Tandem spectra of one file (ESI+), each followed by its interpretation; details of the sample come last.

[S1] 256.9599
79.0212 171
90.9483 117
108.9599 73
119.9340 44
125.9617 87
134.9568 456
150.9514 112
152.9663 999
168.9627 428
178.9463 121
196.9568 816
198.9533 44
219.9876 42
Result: Likely inorganic or metal-containing ion. tR 16.4 min.

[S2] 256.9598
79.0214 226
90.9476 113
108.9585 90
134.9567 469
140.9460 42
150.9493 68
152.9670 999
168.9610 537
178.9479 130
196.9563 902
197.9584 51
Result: Likely inorganic or metal-containing ion. tR 16.4 min.

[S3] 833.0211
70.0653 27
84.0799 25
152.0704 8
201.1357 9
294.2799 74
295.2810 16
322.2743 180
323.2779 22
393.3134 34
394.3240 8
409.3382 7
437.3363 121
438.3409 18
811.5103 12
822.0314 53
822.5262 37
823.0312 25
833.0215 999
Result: Fragments with one fitting formula: 84.0799 C5H10N+, 70.0653 C4H8N+. Formula: undetermined. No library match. tR 13.9 min.

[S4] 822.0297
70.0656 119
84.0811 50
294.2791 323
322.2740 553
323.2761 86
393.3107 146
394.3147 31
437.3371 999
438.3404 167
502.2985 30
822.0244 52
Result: Fragments with one fitting formula: 84.0811 C5H10N+, 70.0656 C4H8N+. Formula: undetermined. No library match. tR 13.9 min.

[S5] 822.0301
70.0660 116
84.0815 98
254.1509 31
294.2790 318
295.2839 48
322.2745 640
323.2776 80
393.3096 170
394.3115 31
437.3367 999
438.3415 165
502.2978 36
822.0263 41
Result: Fragments with one fitting formula: 84.0815 C5H10N+, 70.0660 C4H8N+. Formula: undetermined. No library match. tR 13.9 min.

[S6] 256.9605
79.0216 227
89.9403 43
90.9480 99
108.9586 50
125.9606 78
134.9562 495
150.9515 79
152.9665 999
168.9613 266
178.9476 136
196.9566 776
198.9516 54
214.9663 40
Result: Likely inorganic or metal-containing ion. tR 16.4 min.

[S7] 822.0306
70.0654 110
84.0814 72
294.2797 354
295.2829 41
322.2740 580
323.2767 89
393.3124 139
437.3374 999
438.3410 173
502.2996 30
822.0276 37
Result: Fragments with one fitting formula: 84.0814 C5H10N+, 70.0654 C4H8N+. Formula: undetermined. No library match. tR 13.9 min.

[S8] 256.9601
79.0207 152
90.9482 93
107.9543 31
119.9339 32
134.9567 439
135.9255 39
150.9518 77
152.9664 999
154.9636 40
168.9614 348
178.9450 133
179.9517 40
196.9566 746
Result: Likely inorganic or metal-containing ion. tR 16.5 min.

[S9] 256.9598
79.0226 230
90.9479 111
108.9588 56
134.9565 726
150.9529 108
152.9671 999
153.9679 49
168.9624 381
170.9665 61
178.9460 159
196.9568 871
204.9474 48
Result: Likely inorganic or metal-containing ion. tR 16.4 min.

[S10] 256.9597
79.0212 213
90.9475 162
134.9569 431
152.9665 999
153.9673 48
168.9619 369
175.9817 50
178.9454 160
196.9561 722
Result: Likely inorganic or metal-containing ion. tR 16.4 min.

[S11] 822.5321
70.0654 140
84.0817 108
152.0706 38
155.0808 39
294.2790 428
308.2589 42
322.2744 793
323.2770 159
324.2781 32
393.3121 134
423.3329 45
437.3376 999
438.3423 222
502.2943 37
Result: Fragments with one fitting formula: 84.0817 C5H10N+, 70.0654 C4H8N+. Formula: undetermined. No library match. tR 13.9 min.

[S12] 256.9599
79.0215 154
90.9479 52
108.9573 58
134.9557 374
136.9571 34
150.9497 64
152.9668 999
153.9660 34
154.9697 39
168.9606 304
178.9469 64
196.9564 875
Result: Likely inorganic or metal-containing ion. tR 16.4 min.

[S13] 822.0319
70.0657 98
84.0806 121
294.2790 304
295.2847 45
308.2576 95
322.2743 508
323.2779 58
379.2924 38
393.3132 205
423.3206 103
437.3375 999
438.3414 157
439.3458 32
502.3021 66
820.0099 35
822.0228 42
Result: Fragments with one fitting formula: 84.0806 C5H10N+, 70.0657 C4H8N+. Formula: undetermined. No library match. tR 13.8 min.

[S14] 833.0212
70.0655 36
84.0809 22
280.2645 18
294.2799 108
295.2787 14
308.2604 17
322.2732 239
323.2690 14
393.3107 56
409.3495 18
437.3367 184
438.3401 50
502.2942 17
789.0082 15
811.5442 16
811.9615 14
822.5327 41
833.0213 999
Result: Fragments with one fitting formula: 84.0809 C5H10N+, 70.0655 C4H8N+. Formula: undetermined. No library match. tR 13.8 min.

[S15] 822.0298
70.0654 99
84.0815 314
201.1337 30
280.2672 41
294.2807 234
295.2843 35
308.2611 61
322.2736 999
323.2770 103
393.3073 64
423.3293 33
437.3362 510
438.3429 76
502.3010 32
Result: Fragments with one fitting formula: 84.0815 C5H10N+, 70.0654 C4H8N+. Formula: undetermined. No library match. tR 13.9 min.

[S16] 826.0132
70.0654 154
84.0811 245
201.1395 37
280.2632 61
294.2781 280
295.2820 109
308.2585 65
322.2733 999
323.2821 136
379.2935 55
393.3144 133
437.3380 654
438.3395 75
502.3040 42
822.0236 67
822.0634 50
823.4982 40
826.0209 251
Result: Fragments with one fitting formula: 84.0811 C5H10N+, 70.0654 C4H8N+. Formula: undetermined. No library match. tR 13.9 min.

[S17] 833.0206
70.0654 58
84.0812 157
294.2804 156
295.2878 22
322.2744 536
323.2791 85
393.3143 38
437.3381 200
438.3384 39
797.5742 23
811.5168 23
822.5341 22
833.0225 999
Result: Fragments with one fitting formula: 84.0812 C5H10N+, 70.0654 C4H8N+. Formula: undetermined. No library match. tR 13.9 min.

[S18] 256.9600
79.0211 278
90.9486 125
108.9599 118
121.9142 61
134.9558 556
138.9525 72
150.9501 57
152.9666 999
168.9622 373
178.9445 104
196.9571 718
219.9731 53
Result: Likely inorganic or metal-containing ion. tR 16.4 min.

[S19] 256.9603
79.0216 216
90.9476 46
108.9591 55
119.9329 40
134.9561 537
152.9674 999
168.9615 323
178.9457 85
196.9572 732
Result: Likely inorganic or metal-containing ion. tR 16.4 min.

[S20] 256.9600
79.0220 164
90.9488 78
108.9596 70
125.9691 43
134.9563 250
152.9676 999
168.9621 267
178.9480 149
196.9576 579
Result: Likely inorganic or metal-containing ion. tR 16.4 min.

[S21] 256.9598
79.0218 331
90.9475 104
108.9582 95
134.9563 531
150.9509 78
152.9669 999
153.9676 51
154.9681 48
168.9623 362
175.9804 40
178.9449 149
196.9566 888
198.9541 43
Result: Likely inorganic or metal-containing ion. tR 16.4 min.

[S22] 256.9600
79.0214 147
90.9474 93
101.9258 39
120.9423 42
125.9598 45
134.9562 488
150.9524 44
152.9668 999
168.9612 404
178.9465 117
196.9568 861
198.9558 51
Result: Likely inorganic or metal-containing ion. tR 16.4 min.

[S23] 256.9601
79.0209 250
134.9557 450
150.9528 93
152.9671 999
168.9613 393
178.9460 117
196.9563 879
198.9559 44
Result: Likely inorganic or metal-containing ion. tR 16.4 min.

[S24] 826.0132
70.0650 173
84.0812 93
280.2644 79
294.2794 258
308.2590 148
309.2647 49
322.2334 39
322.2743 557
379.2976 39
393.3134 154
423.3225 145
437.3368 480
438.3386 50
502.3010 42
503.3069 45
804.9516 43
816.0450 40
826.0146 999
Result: Fragments with one fitting formula: 84.0812 C5H10N+, 70.0650 C4H8N+. Formula: undetermined. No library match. tR 13.8 min.

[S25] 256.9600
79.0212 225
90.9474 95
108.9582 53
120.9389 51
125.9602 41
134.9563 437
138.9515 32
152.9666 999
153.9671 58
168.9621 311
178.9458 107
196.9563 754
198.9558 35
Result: Likely inorganic or metal-containing ion. tR 16.5 min.

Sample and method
Species: Streptomyces sp. BRA-346
Instrument: ESI-qQTOF Impact II
Study design: Streptomyces sp. BRA-346 was grown in four culture media (A1, TSB, TSBY, ISP2) to compare secondary metabolite production. Ethyl acetate extracts were analysed by UPLC-MS/MS, with medium-only controls and DMSO blanks. A1 was grown in two independent batches (C3 and C5).
Extract: ethyl acetate crude extract
Method: positive mode UPLC-MS/MS
Medium: ISP2
Data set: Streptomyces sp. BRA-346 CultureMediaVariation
